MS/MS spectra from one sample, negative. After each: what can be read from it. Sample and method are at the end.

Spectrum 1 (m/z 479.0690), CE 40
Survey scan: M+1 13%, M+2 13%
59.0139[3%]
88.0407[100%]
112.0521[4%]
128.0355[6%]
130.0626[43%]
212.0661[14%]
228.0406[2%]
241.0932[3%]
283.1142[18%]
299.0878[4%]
No formula scored well. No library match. Retention 80 s.

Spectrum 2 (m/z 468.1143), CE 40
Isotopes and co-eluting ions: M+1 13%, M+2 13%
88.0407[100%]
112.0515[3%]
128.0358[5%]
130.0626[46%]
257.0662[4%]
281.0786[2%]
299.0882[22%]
No formula scored well. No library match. Retention 80 s.

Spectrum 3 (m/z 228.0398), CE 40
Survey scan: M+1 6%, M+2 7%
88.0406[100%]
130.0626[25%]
Best ion formula, uncertain: C4H11N3O6P-. This ion alone may not settle the call. Confidence 0.87. Retention 79 s.
Peak assignments: 130.0626: C4H8N3O2- (loss of H3PO4) | 88.0406: C3H6NO2- (loss of CH5N2O4P)

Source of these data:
Species: Mus musculus
Instrument: Thermo Q Exactive HF hybrid Orbitrap
Study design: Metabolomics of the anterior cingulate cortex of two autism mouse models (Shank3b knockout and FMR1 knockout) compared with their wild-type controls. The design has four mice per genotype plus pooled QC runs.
Genotype: FMR1 knockout
Material: anterior cingulate cortex
This injection: chromatography: Reversed phase; Thermo Hypersil GOLD aQ (100 x 2.1mm,1.9um); sample source: Anterior Cingulate Cortex
Dataset: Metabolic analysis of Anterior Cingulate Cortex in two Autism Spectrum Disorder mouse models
